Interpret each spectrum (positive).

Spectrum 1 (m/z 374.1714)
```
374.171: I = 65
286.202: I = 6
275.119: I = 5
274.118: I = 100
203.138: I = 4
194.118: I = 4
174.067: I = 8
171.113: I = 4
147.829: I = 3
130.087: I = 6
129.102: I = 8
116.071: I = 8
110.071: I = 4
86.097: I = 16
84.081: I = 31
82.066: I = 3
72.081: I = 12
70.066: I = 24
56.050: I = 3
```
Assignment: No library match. Candidate ion formulas, none certain: C19H24N3O5+ (86% of fragment height). By mass alone: 130.087 C6H12NO2+, 129.102 C6H13N2O+, 116.071 C5H10NO2+, 86.097 C5H12N+, 84.081 C5H10N+, 72.081 C4H10N+, 70.066 C4H8N+. Possible markers: 86.097 (leucine or isoleucine immonium), 84.081 (lysine or pipecolate immonium), 70.066 (proline immonium). Elutes at 2.2 min.

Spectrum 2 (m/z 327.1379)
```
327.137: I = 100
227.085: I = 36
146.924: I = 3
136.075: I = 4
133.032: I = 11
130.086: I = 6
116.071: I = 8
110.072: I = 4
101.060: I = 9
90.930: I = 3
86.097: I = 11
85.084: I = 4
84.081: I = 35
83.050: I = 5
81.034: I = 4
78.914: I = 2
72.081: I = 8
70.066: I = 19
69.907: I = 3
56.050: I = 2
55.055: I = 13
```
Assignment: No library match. No confident formula. By mass alone: 130.086 C6H12NO2+, 116.071 C5H10NO2+, 101.060 C5H9O2+, 86.097 C5H12N+, 84.081 C5H10N+, 83.050 C5H7O+, 81.034 C5H5O+, 72.081 C4H10N+, 70.066 C4H8N+, 56.050 C3H6N+, 55.055 C4H7+. Possible markers: 86.097 (leucine or isoleucine immonium), 84.081 (lysine or pipecolate immonium), 70.066 (proline immonium). Elutes at 2.2 min.

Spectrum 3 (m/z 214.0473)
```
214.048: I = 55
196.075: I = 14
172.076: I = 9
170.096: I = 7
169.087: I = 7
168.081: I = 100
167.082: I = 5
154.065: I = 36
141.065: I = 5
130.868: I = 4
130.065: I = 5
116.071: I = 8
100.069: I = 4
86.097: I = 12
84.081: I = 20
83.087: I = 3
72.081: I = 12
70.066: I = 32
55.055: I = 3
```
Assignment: Ion formula probably C10H9NNaO3+. Another ion of the same compound would help confirm this. Much of the strong signal is not assigned to this ion. Elutes at 2.2 min.

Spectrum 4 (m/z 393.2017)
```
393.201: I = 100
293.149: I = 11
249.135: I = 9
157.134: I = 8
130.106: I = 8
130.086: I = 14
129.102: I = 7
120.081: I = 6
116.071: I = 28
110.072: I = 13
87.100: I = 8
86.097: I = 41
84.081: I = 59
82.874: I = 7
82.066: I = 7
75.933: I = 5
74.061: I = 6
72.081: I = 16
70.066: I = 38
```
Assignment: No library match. Candidate ion formulas, none certain: C20H29N2O6+ (75% of fragment height). Top candidate: [M+H]+ of C20H28N2O6. Under C20H29N2O6+: assigned ions: 293.149 C15H21N2O4+, 249.135 C11H21O6+, 157.134 C8H17N2O+, 130.086 C6H12NO2+, 129.102 C6H13N2O+, 120.081 C8H10N+, 116.071 C5H10NO2+, 86.097 C5H12N+, 84.081 C5H10N+, 82.066 C5H8N+, 74.061 C3H8NO+, 72.081 C4H10N+, 70.066 C4H8N+. Elutes at 2.2 min.

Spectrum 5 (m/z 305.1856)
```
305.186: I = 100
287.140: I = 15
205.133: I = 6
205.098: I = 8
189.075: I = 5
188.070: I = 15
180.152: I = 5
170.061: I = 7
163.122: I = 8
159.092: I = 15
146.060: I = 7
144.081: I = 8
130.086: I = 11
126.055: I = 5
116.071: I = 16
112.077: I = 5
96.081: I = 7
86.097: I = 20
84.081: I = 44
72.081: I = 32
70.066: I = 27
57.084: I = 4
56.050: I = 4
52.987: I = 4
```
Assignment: Ion formula probably C17H25N2O3+. The call may need more than this one scan. Elutes at 2.3 min.
Peak assignments: 56.050 C3H6N+ | 70.066 C4H8N+ | 72.081 C4H10N+ | 84.081 C5H10N+ | 86.097 C5H12N+ | 96.081 C6H10N+ | 112.077 C6H10NO+ (loss of C11H15NO2) | 116.071 C5H10NO2+ (loss of C12H15NO) | 126.055 C6H8NO2+ (loss of C11H17NO) | 130.086 C6H12NO2+ (loss of C11H13NO) | 144.081 C10H10N+ (loss of C7H15NO3) | 146.060 C9H8NO+ (loss of C8H17NO2) | 159.092 C10H11N2+ (loss of C7H14O3) | 163.122 C10H15N2+ (loss of C7H10O3) | 188.070 C11H10NO2+ (loss of C6H15NO) | 205.098 C11H13N2O2+ (loss of C6H12O) | 305.186 C17H25N2O3+ precursor

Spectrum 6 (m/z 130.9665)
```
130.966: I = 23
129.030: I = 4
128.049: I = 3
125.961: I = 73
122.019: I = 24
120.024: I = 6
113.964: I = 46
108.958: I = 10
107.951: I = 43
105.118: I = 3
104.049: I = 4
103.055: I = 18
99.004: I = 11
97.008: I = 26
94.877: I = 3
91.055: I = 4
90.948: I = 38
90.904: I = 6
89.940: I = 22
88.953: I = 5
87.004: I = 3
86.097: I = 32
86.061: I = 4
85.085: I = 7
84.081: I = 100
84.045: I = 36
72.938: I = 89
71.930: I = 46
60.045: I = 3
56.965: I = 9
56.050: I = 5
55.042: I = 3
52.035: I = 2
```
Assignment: Likely inorganic or metal-containing ion. Elutes at 2.3 min.

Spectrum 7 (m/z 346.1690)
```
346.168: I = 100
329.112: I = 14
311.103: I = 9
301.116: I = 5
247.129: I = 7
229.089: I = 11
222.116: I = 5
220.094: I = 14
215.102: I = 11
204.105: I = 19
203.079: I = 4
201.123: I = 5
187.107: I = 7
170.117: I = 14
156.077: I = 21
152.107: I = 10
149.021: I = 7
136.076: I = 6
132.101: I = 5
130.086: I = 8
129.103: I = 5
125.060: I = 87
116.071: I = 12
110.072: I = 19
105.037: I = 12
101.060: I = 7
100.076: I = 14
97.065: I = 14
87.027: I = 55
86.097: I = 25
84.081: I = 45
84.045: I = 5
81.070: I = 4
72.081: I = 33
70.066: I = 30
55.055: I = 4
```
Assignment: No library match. No confident formula. By mass alone: 136.076 C8H10NO+, 130.086 C6H12NO2+, 129.103 C6H13N2O+, 125.060 C7H9O2+, 116.071 C5H10NO2+, 110.072 C5H8N3+, 101.060 C5H9O2+, 100.076 C5H10NO+, 97.065 C6H9O+, 86.097 C5H12N+, 84.081 C5H10N+, 84.045 C4H6NO+, 81.070 C6H9+, 72.081 C4H10N+, 70.066 C4H8N+. Possible markers: 110.072 (histidine immonium), 86.097 (leucine or isoleucine immonium), 84.081 (lysine or pipecolate immonium). Elutes at 2.3 min.

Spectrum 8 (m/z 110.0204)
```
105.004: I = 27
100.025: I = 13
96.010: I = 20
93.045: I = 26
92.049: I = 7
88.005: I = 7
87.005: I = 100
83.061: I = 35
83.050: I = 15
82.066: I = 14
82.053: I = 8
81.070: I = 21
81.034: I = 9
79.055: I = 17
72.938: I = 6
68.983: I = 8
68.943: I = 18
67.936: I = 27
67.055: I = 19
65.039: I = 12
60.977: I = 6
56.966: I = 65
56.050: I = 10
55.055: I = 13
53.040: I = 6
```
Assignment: Reads as magnesium adduct ion (MgC2H4N3O+). A better scan would help confirm this. Elutes at 2.2 min.

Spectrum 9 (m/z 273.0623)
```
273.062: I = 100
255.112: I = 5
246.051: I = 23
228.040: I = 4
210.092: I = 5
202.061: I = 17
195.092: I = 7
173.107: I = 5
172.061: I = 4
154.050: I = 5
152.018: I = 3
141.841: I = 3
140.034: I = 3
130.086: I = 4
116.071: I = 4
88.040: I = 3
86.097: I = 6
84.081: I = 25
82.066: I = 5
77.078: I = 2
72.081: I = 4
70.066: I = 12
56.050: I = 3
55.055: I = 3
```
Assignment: Ion formula probably C12H9N4O4+. A better scan would help confirm this. Elutes at 2.3 min.

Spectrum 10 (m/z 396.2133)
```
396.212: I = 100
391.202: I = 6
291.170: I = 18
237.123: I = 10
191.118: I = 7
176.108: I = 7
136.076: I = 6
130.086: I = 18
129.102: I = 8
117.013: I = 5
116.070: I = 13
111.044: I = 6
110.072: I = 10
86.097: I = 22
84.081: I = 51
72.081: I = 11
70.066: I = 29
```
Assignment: Ion C19H30N3O6+, likely [M+H]+ of C19H29N3O6; structure open. Elutes at 2.3 min.
Peak assignments: 70.066 C4H8N+ | 72.081 C4H10N+ | 84.081 C5H10N+ | 86.097 C5H12N+ | 110.072 C5H8N3+ | 111.044 C6H7O2+ | 116.070 C5H10NO2+ | 129.102 C6H13N2O+ | 130.086 C6H12NO2+ | 136.076 C8H10NO+ | 176.108 C11H14NO+ | 191.118 C11H15N2O+ | 237.123 C12H17N2O3+ (loss of C7H13NO3) | 291.170 C16H23N2O3+ (loss of C3H7NO3) | 396.212 C19H30N3O6+ precursor

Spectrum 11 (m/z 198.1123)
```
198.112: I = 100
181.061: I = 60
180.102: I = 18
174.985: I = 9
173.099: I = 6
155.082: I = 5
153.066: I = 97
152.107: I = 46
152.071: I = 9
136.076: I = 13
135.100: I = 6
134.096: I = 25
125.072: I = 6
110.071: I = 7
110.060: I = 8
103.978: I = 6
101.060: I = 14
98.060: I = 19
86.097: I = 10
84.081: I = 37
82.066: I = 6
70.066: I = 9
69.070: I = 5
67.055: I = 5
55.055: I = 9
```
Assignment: Composition C10H16NO3+; not identified further. Elutes at 2.2 min.
Peak assignments: 55.055 C4H7+ (loss of C6H9NO3) | 67.055 C5H7+ (loss of C5H9NO3) | 69.070 C5H9+ (loss of C5H7NO3) | 70.066 C4H8N+ (loss of C6H8O3) | 82.066 C5H8N+ (loss of C5H8O3) | 84.081 C5H10N+ (loss of C5H6O3) | 86.097 C5H12N+ (loss of C5H4O3) | 98.060 C5H8NO+ (loss of C5H8O2) | 101.060 C5H9O2+ (loss of C5H7NO) | 110.060 C6H8NO+ (loss of C4H8O2) | 134.096 C9H12N+ (loss of CH2O2 + H2O) | 136.076 C8H10NO+ (loss of C2H6O2) | 152.071 C8H10NO2+ (loss of C2H6O) | 152.107 C9H14NO+ (loss of CH2O2) | 180.102 C10H14NO2+ (loss of H2O) | 198.112 C10H16NO3+ precursor

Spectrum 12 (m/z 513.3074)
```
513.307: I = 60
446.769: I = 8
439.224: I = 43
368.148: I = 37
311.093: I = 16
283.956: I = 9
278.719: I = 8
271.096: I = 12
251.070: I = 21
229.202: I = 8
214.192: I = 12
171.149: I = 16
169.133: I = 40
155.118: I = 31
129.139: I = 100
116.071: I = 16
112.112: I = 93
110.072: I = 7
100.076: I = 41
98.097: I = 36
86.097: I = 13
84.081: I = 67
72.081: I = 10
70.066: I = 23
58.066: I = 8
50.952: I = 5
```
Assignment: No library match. No confident formula. By mass alone: 171.149 C9H19N2O+, 169.133 C9H17N2O+, 155.118 C8H15N2O+, 129.139 C7H17N2+, 116.071 C5H10NO2+, 112.112 C7H14N+, 110.072 C5H8N3+, 100.076 C5H10NO+, 98.097 C6H12N+, 86.097 C5H12N+, 84.081 C5H10N+, 72.081 C4H10N+, 70.066 C4H8N+. Possible markers: 84.081 (lysine or pipecolate immonium), 70.066 (proline immonium). Elutes at 2.3 min.

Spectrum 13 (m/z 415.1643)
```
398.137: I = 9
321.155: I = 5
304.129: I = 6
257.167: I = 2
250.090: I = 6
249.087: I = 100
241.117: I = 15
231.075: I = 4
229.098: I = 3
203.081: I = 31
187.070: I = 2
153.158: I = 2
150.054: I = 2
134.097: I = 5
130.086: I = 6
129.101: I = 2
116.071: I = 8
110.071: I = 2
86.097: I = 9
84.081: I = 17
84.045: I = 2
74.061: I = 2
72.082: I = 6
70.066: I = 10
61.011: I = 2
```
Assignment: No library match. No confident formula. By mass alone: 130.086 C6H12NO2+, 116.071 C5H10NO2+, 86.097 C5H12N+, 84.081 C5H10N+, 72.082 C4H10N+, 70.066 C4H8N+. Possible markers: 84.081 (lysine or pipecolate immonium). Elutes at 2.2 min.

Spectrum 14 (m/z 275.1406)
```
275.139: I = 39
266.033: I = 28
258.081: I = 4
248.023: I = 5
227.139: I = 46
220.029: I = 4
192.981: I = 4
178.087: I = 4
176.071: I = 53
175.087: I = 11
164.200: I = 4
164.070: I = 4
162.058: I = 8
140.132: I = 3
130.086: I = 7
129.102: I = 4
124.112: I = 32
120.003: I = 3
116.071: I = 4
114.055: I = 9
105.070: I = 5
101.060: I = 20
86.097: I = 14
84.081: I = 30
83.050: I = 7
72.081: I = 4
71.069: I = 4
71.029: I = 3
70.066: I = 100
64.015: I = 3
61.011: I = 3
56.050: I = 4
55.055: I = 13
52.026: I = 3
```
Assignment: Ion C15H19N2O3+, likely [M+H]+ of C15H18N2O3; structure open. Elutes at 2.3 min.
Peak assignments: 55.055 C4H7+ | 56.050 C3H6N+ | 70.066 C4H8N+ | 72.081 C4H10N+ | 83.050 C5H7O+ (loss of C10H12N2O2) | 84.081 C5H10N+ (loss of C10H9NO3) | 86.097 C5H12N+ (loss of C10H7NO3) | 101.060 C5H9O2+ (loss of C10H10N2O) | 105.070 C8H9+ (loss of C7H10N2O3) | 114.055 C5H8NO2+ (loss of C10H11NO) | 116.071 C5H10NO2+ (loss of C10H9NO) | 124.112 C8H14N+ (loss of C7H5NO3) | 129.102 C6H13N2O+ (loss of C9H6O2) | 130.086 C6H12NO2+ (loss of C9H7NO) | 164.070 C9H10NO2+ (loss of C6H9NO) | 175.087 C10H11N2O+ (loss of C5H8O2) | 176.071 C10H10NO2+ (loss of C5H9NO) | 275.139 C15H19N2O3+ precursor

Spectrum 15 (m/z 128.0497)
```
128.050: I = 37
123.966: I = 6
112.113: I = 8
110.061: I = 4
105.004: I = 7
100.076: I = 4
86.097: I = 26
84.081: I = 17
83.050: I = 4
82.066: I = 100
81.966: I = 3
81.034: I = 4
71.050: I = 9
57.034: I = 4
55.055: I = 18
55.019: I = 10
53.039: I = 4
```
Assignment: Ion formula probably C9H6N+. Another ion of the same compound would help confirm this. Much of the strong signal is not assigned to this ion. Elutes at 2.2 min.

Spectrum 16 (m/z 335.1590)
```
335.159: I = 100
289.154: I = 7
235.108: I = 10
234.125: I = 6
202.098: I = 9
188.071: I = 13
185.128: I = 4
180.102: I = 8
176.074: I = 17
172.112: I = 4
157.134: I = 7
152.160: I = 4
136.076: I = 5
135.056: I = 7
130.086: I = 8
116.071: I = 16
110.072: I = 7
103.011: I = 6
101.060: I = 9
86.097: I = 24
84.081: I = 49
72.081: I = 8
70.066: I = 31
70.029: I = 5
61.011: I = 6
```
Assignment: Ion formula probably C17H23N2O5+. Elutes at 2.2 min.
Peak assignments: 70.029 C3H4NO+ | 70.066 C4H8N+ | 72.081 C4H10N+ | 84.081 C5H10N+ | 86.097 C5H12N+ | 101.060 C5H9O2+ | 116.071 C5H10NO2+ | 130.086 C6H12NO2+ | 135.056 C7H7N2O+ | 136.076 C8H10NO+ (loss of C9H13NO4) | 157.134 C8H17N2O+ (loss of C9H6O4) | 172.112 C12H14N+ (loss of C5H9NO5) | 180.102 C10H14NO2+ (loss of C7H9NO3) | 185.128 C9H17N2O2+ (loss of C8H6O3) | 188.071 C11H10NO2+ (loss of C6H13NO3) | 234.125 C14H18O3+• | 235.108 C12H15N2O3+ (loss of C5H8O2) | 335.159 C17H23N2O5+ precursor

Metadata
Source: Rattus norvegicus
Acquired on: Q Exactive
Run details: material: feces; strain: Sprague Dawley; latitude and longitude as deposited: 42.06 N, 87.67 W; extract: methanol-water methanol-water (1:1); method: C18 reverse phase, positive mode, Q Exactive; treatment: prebiotic diet (GOS and polydextrose); time: time point 1
Dataset: ONR Primary - Stool and Plasma
